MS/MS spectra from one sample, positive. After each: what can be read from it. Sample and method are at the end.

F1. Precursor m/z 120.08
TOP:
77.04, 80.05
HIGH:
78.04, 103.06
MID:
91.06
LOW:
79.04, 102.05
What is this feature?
The ion is C5H14NS+. Observed at 0.8 min.

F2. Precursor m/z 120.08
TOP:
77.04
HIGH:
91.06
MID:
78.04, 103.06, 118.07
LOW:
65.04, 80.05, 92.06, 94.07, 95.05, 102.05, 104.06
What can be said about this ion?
The ion is C5H14NS+. This scan alone may not settle the call. Observed at 1.2 min.

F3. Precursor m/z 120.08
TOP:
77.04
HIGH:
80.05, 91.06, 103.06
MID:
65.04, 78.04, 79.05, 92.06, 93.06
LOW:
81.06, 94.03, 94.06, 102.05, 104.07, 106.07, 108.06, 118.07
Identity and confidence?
The ion is C5H14NS+. This scan alone may not settle the call. Observed at 1.2 min.

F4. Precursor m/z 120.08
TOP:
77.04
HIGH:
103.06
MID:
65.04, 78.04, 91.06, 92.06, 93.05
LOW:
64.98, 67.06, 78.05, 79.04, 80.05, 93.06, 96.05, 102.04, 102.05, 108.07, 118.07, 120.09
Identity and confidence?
The ion is C5H14NS+. This scan alone may not settle the call. Observed at 1.2 min.

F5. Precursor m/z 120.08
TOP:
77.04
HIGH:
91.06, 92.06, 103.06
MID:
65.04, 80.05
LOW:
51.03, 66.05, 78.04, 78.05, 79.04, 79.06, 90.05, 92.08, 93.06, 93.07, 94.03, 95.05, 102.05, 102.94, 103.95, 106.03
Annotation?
The ion is C5H14NS+. This scan alone may not settle the call. Observed at 1.2 min.

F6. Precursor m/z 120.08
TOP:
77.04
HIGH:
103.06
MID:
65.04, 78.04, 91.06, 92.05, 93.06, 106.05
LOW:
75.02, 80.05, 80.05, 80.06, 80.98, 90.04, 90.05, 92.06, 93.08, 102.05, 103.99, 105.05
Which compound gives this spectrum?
The ion is C5H14NS+. This scan alone may not settle the call. Observed at 1.2 min.

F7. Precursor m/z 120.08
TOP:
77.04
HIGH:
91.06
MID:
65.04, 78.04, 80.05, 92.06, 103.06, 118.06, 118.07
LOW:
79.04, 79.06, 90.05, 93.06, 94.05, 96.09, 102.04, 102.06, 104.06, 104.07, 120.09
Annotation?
Ion formula probably C5H14NS+. This scan alone may not settle the call. Observed at 1.2 min.

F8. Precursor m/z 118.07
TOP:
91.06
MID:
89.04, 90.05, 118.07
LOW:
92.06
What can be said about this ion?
Ion formula probably C5H12NS+. Observed at 1.3 min.

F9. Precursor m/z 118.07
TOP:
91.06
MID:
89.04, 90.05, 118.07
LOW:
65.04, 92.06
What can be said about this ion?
Ion formula probably C5H12NS+. This scan alone may not settle the call. Observed at 1.3 min.

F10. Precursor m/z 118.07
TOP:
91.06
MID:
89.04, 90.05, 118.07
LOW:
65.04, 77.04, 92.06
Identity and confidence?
Ion formula probably C5H12NS+. This scan alone may not settle the call. Observed at 1.3 min.

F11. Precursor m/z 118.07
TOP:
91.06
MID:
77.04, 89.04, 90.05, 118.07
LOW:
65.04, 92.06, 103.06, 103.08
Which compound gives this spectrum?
Ion formula probably C5H12NS+. This scan alone may not settle the call. Observed at 1.3 min.

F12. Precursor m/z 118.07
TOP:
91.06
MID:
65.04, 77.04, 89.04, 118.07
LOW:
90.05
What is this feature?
Ion formula probably C5H12NS+. This scan alone may not settle the call. Observed at 1.3 min.

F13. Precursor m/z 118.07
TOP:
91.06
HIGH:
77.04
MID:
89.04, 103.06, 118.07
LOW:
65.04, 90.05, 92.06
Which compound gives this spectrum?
Ion formula probably C5H12NS+. This scan alone may not settle the call. Observed at 1.3 min.

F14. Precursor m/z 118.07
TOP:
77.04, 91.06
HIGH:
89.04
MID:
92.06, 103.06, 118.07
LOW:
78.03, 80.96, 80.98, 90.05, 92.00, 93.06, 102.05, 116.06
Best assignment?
Ion formula probably C5H12NS+. This scan alone may not settle the call. Observed at 1.3 min.

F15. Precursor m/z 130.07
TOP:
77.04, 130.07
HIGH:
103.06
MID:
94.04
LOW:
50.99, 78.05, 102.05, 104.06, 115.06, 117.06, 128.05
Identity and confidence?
Ion formula probably C6H12NS+. This scan alone may not settle the call. Observed at 1.4 min.

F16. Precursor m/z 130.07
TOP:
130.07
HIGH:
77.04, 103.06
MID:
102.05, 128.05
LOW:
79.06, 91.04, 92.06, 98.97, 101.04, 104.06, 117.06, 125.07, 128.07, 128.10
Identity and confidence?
Ion formula probably C6H12NS+. This scan alone may not settle the call. Observed at 1.4 min.

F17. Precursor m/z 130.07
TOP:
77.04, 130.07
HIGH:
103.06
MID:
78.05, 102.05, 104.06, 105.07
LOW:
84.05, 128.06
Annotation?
Ion formula probably C6H12NS+. This scan alone may not settle the call. Observed at 1.4 min.

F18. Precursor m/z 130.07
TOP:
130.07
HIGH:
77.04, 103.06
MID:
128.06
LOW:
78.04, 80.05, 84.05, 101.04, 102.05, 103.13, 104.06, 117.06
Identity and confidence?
Ion formula probably C6H12NS+. This scan alone may not settle the call. Observed at 1.4 min.

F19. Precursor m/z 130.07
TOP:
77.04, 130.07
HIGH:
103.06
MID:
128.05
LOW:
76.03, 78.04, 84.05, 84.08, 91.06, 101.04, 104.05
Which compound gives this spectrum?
Ion formula probably C6H12NS+. This scan alone may not settle the call. Observed at 1.4 min.

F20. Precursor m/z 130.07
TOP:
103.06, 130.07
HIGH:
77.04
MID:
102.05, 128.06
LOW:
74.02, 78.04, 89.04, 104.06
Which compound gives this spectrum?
Ion formula probably C6H12NS+. This scan alone may not settle the call. Observed at 1.5 min.

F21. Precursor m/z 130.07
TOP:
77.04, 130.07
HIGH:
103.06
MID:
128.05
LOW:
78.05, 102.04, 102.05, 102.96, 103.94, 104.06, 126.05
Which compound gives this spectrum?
Ion formula probably C6H12NS+. This scan alone may not settle the call. Observed at 1.5 min.

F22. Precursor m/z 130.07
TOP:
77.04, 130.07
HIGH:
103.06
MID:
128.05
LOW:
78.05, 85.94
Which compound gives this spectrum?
Ion formula probably C6H12NS+. This scan alone may not settle the call. Observed at 1.5 min.
